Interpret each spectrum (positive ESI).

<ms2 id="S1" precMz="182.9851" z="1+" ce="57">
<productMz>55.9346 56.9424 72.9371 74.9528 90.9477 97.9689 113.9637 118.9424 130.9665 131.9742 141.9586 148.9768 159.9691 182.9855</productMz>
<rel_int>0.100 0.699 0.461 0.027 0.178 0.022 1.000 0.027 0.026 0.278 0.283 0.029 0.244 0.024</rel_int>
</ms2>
Reads as inorganic or metal-containing ion. Retention time: 5.4 min.

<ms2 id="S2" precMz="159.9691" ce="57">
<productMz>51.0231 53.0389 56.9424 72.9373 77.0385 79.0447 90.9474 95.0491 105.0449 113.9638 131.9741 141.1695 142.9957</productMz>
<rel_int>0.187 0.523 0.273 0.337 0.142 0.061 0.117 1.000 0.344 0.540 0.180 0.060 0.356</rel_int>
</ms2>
Reads as iron adduct ion (FeC3H6NO3+). Retention time: 5.4 min.

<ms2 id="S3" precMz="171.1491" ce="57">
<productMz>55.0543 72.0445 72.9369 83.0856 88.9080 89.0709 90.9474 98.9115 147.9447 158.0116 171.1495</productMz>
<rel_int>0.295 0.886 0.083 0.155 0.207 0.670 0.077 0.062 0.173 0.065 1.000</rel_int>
<ann>"C4H7+ loss of C5H12N2O" "C3H6NO+ loss of C6H13N" "" "C6H11+ (piece *C1CCCCC1)" "" "C3H9N2O+ loss of C6H10" "" "" "" "" "C9H19N2O+ (precursor)"</ann>
</ms2>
Likely 3-Cyclohexyl-1,1-dimethylurea, CN(C)C(=O)NC1CCCCC1 (C9H18N2O, [M+H]+). Retention time: 5.4 min.
Chance of each structure for C9H18N2O [M+H]+: 3-Cyclohexyl-1,1-dimethylurea, CN(C)C(=O)NC1CCCCC1, p=71%; not listed, p=29%

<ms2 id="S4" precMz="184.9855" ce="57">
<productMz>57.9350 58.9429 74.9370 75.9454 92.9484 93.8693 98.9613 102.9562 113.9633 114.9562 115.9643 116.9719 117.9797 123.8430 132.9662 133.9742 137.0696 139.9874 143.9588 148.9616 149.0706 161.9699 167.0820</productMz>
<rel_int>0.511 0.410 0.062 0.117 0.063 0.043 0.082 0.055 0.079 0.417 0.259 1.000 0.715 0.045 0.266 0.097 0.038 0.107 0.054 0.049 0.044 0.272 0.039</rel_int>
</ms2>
Reads as inorganic or metal-containing ion. Retention time: 5.4 min.

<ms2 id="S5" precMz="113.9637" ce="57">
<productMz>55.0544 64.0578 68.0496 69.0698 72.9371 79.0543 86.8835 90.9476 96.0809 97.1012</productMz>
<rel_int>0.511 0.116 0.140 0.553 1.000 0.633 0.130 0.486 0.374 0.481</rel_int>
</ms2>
Reads as iron adduct ion (FeC2H4NO+). A better scan would help confirm this. The spectrum may be mixed. Retention time: 5.5 min.

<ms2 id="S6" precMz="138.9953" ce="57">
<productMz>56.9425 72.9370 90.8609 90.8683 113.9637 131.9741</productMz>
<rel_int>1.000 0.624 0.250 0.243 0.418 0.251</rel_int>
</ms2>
Reads as inorganic or metal-containing ion. Retention time: 5.4 min.

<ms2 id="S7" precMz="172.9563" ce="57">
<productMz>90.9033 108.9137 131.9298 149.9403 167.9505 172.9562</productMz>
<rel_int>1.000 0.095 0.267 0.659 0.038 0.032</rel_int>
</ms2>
Reads as inorganic or metal-containing ion. Retention time: 5.4 min.

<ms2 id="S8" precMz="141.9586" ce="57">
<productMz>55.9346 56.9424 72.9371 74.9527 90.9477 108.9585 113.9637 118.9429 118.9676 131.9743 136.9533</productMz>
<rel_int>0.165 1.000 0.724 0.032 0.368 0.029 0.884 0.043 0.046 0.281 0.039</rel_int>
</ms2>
Reads as inorganic or metal-containing ion. Retention time: 5.4 min.

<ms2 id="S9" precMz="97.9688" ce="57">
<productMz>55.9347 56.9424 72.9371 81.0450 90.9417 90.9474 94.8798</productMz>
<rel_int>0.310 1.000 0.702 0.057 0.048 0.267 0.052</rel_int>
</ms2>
Reads as inorganic or metal-containing ion. Retention time: 5.4 min.

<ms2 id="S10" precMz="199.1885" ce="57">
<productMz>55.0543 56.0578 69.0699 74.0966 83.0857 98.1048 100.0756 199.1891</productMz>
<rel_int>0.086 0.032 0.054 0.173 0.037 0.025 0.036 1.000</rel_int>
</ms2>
Likely Azacyclotridecan-2-one, O=C1CCCCCCCCCCCN1 (C12H23NO, [M+H]+). What was isolated is the M+1 isotope of that ion. Retention time: 5.4 min.

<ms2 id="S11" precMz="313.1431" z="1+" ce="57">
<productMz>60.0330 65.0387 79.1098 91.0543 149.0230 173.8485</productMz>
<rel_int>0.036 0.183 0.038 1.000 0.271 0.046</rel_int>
<ann>"" "C5H5+" "" "C7H7+" "C8H5O3+ loss of C11H16O" ""</ann>
</ms2>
Likely Benzyl butyl phthalate, CCCCOC(=O)c1ccccc1C(=O)OCc1ccccc1 or a close isomer (C19H20O4, [M+H]+). Retention time: 5.4 min.
Chance of each structure for C19H20O4 [M+H]+: Benzyl butyl phthalate, CCCCOC(=O)c1ccccc1C(=O)OCc1ccccc1, p=84%; not listed, p=16%

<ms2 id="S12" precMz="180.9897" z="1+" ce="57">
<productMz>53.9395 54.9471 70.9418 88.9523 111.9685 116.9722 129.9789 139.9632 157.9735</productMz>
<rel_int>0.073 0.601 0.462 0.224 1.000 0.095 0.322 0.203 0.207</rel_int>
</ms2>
Reads as inorganic or metal-containing ion. Retention time: 5.4 min.

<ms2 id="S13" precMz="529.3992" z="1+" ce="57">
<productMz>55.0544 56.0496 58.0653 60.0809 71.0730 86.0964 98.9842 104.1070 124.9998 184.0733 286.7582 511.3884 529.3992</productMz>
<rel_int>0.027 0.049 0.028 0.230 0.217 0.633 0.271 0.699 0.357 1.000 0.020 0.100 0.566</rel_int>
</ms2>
Losses from the precursor: H2O to 511.3884. Fragments with one fitting formula: 104.1070 C5H14NO+, 86.0964 C5H12N+, 60.0809 C3H10N+. Often a marker: 104.1070 (choline); isomers are possible. Retention time: 5.4 min.

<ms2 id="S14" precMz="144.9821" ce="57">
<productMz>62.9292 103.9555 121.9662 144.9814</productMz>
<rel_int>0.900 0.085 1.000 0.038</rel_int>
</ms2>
Reads as inorganic or metal-containing ion. Retention time: 5.4 min.

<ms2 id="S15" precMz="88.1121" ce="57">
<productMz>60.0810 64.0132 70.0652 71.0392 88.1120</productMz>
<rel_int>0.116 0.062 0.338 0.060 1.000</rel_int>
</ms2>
Ion formula C5H14N+; adduct and structure open. A better scan would help confirm this. The spectrum may be mixed. Retention time: 5.4 min.

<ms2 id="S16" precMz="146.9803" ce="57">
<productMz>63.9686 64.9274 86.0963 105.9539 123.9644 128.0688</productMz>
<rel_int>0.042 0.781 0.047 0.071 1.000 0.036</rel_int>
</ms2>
Reads as inorganic or metal-containing ion. Retention time: 5.4 min.

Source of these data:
Instrument: Thermo Q Exactive HF hybrid Orbitrap
Run type: blank
Data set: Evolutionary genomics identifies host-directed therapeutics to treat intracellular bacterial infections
